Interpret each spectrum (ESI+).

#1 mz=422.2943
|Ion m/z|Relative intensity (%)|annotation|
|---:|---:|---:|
|57.070|25|C4H9+|
|71.086|22|C5H11+|
|73.029|31|C3H5O2+|
|85.064|4||
|85.101|17|C6H13+|
|87.044|10|C4H7O2+|
|89.060|21||
|105.001|51|C3H5O2S+|
|119.016|100|C4H7O2S+|
|133.085|10||
|137.027|14|C4H9O3S+|
|191.037|16|C7H11O4S+|
|195.123|15|C8H19O5+|
|215.928|5||
|308.932|5||
|312.744|4||
|377.236|22|C19H37O5S+|
|377.326|23||
Result: Likely formula C21H40O5S ([M+NH4]+, ion C21H44NO5S+). RT = 11.5 min

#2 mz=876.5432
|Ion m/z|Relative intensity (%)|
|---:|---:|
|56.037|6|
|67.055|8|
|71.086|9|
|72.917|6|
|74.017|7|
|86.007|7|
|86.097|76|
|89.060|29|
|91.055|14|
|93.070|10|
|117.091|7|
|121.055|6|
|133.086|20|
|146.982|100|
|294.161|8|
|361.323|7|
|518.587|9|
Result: No formula scored well. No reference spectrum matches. RT = 11.8 min

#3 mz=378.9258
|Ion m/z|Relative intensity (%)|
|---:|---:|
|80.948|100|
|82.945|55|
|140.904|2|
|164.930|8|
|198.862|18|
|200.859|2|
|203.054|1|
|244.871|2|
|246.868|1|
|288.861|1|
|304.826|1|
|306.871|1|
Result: Reads as inorganic or metal-containing ion. RT = 0.7 min

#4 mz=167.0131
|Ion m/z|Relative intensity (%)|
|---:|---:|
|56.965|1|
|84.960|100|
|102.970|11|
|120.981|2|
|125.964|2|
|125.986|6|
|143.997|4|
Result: Reads as inorganic or metal-containing ion. RT = 8.1 min

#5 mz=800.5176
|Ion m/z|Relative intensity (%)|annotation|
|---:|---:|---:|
|67.055|4||
|83.086|4|C6H11+|
|86.097|62|C5H12N+|
|90.977|4||
|93.070|5|C7H9+|
|95.086|6|C7H11+|
|121.102|5|C9H13+|
|125.000|4||
|146.982|67|C2H5NaO4P+|
|184.074|100||
|319.010|5||
|385.986|4||
|398.254|4||
|617.450|6||
Result: Ion formula probably C44H76NNaO8P+. Likely class: Glycerophospholipids. RT = 11.6 min

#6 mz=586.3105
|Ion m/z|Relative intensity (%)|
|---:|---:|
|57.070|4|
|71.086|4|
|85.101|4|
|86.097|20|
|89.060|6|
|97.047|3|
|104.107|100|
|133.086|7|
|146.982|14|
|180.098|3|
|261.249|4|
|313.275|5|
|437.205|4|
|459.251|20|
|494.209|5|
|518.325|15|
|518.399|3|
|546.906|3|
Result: No formula scored well. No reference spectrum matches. RT = 11.0 min

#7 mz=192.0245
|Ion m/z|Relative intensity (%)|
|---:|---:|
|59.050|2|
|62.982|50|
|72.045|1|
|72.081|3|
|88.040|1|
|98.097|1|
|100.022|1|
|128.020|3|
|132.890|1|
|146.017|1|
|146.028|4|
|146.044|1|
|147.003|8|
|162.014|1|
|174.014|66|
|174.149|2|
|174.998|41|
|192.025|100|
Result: Mass differences fit NH3 to 174.998, H2O to 174.014, CH3NO to 147.003, C5H7NO3 to 62.982. No formula scored well. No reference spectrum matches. RT = 0.7 min

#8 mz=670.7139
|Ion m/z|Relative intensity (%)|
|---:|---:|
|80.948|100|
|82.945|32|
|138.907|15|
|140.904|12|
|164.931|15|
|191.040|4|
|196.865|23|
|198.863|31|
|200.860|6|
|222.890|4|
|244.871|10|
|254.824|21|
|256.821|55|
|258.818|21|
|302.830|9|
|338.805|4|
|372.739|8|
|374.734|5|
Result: Reads as inorganic or metal-containing ion. RT = 0.7 min

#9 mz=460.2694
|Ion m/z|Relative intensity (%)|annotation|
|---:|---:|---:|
|85.065|3||
|93.925|3||
|113.060|16|C6H9O2+|
|119.086|18|C9H11+|
|131.071|5|C6H11O3+|
|133.065|100|C9H9O+|
|165.133|3||
|263.128|8|C15H19O4+|
|264.114|3||
|281.139|23|C15H21O5+|
Result: Ion formula probably C26H38NO6+. RT = 10.7 min

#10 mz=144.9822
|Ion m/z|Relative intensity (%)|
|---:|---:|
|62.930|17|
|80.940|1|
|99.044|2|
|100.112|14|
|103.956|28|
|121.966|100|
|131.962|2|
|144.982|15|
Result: Reads as inorganic or metal-containing ion. RT = 12.1 min

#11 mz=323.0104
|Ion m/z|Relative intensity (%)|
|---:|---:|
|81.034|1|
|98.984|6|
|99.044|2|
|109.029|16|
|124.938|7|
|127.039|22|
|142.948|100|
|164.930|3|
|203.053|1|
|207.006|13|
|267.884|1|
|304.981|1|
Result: Reads as inorganic or metal-containing ion. RT = 0.8 min

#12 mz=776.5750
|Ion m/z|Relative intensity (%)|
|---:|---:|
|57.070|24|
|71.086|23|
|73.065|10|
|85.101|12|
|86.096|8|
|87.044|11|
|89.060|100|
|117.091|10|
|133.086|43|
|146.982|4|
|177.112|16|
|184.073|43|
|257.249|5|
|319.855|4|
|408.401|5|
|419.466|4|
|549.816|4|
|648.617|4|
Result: No formula scored well. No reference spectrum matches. RT = 11.4 min

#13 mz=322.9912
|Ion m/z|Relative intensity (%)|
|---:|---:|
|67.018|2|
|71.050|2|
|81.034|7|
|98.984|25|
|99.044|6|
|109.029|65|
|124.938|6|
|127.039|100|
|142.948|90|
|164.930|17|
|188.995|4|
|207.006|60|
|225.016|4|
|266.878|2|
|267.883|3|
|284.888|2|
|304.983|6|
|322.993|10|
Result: No formula scored well. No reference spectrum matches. RT = 0.8 min

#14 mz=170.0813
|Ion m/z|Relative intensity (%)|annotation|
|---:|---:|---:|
|110.975|1||
|124.076|1||
|128.951|8||
|128.986|2||
|134.060|19|C8H8NO+|
|146.962|2||
|146.996|2||
|152.032|2||
|152.071|100|C8H10NO2+|
|170.081|27|precursor|
Result: [M+H]+ of C8H11NO3, probably pyridoxine, Cc1ncc(CO)c(CO)c1O. Likely class: Pyridines and derivatives. RT = 0.9 min.
Ranked candidates for C8H11NO3 [M+H]+: pyridoxine, Cc1ncc(CO)c(CO)c1O: 0.78; not listed: 0.22

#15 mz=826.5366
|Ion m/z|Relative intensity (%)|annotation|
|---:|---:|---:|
|67.055|9|C5H7+|
|71.074|6||
|79.055|9|C6H7+|
|86.097|59|C5H12N+|
|91.054|7|C7H7+|
|93.070|7|C7H9+|
|95.085|6|C7H11+|
|107.085|5|C8H11+|
|117.069|6|C9H9+|
|121.100|5||
|146.982|100|C2H5NaO4P+|
|184.074|16||
|320.657|5||
|561.418|6||
|616.432|5|C31H64NNaO7P+|
|638.731|6||
|643.472|7||
|646.431|6||
Result: Probably PC 38:7, C46H78NO8P, as [M+Na]+. This ion alone may not settle the call. RT = 12.1 min

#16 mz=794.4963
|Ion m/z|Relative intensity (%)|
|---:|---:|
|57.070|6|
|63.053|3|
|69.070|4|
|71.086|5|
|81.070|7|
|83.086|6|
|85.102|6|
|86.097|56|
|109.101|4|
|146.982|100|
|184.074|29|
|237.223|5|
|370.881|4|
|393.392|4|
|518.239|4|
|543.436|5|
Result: No formula scored well. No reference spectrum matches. RT = 13.1 min

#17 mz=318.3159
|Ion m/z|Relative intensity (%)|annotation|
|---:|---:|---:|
|58.066|12|C3H8N+|
|90.977|1||
|91.054|39|C7H7+|
|111.037|1||
|132.052|1||
|226.253|21|C15H32N+|
|236.848|1||
|318.316|100|precursor|
Result: Likely Benzalkonium, CCCCCCCCCCCCC[N+](C)(C)Cc1ccccc1 or a close isomer (C22H40N, [M]+). RT = 10.3 min.
Ranked candidates for C22H40N [M]+: Benzalkonium, CCCCCCCCCCCCC[N+](C)(C)Cc1ccccc1: 0.79; not listed: 0.21

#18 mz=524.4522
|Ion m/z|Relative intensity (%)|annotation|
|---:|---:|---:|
|57.070|31|C4H9+|
|67.054|4|C5H7+|
|71.086|24|C5H11+|
|73.065|6|C4H9O+|
|85.102|21|C6H13+|
|89.060|100||
|97.101|7|C7H13+|
|123.157|4||
|123.167|5||
|130.087|5||
|133.086|49||
|155.014|4||
|177.113|13||
|184.890|5||
|195.833|5||
|283.175|15|C12H27O7+|
|313.311|10||
|507.420|9||
Result: Tentatively CCCCCCCCCCCCCCCCOCCOCCOCCOCCOCCOCCO or a related isomer (C28H58O7, [M+NH4]+). Likely class: Organooxygen compounds. RT = 12.4 min.
Ranked candidates for C28H58O7 [M+NH4]+: CCCCCCCCCCCCCCCCOCCOCCOCCOCCOCCOCCO: 0.65; not listed: 0.35

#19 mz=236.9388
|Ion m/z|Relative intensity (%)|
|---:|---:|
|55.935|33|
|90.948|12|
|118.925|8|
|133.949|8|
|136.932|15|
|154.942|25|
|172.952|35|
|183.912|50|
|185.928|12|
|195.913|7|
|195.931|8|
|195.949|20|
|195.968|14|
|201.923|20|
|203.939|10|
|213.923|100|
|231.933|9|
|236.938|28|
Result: Reads as inorganic or metal-containing ion. RT = 3.7 min

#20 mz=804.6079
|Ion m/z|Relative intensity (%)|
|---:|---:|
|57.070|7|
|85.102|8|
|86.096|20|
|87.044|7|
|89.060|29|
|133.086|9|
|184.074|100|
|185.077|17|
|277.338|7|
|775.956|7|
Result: No formula scored well. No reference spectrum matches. RT = 11.4 min

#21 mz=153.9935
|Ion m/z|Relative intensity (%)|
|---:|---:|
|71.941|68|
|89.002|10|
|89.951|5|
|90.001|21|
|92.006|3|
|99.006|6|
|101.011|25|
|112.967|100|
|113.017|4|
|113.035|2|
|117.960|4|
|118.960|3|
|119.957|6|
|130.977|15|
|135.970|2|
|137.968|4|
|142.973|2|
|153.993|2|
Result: Reads as inorganic or metal-containing ion. A better scan would help confirm this. RT = 9.7 min

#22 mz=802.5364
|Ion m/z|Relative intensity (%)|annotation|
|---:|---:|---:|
|55.055|3||
|67.055|7|C5H7+|
|69.070|5|C5H9+|
|71.073|4||
|79.054|4||
|81.070|7|C6H9+|
|83.086|5|C6H11+|
|86.097|61|C5H12N+|
|91.054|6|C7H7+|
|93.070|5|C7H9+|
|95.086|11|C7H11+|
|105.070|4|C8H9+|
|119.086|4|C9H11+|
|121.101|5|C9H13+|
|146.982|100|C2H5NaO4P+|
|184.074|5||
|311.259|4|C19H35O3+|
|619.471|7||
Result: Likely formula C44H78NO8P ([M+Na]+, ion C44H78NNaO8P+). A better scan would help confirm this. RT = 13.0 min

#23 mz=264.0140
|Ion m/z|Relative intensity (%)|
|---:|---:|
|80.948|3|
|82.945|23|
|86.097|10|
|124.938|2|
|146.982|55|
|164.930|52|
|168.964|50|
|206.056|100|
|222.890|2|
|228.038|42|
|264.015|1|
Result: Mass differences fit HCl to 228.038. No formula scored well. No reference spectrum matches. RT = 0.7 min

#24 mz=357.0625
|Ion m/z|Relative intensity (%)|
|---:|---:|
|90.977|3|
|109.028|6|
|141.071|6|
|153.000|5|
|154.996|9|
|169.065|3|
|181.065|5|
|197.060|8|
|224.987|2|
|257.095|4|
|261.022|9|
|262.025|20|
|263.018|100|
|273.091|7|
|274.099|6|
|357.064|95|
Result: Formula candidates: C16H13ClF3N2O2+, score 0.35. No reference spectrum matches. RT = 7.2 min

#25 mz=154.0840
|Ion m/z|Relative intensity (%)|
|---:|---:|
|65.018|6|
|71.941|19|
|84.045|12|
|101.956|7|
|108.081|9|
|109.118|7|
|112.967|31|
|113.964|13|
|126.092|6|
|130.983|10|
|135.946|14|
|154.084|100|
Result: Ion formula C6H13NNaO2+; adduct and structure open. This ion alone may not settle the call. RT = 0.9 min

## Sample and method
Source: Mus musculus
MS platform: Q Exactive
Study design: Functional metabolomics screen for NQO1 substrates using pull-down assays of recombinant NQO1 with mouse liver extracts. Runs include pull-downs, control pull-downs, blanks and pooled QC samples.
Preparation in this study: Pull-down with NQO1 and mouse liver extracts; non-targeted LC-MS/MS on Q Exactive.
Material: liver extract
Title: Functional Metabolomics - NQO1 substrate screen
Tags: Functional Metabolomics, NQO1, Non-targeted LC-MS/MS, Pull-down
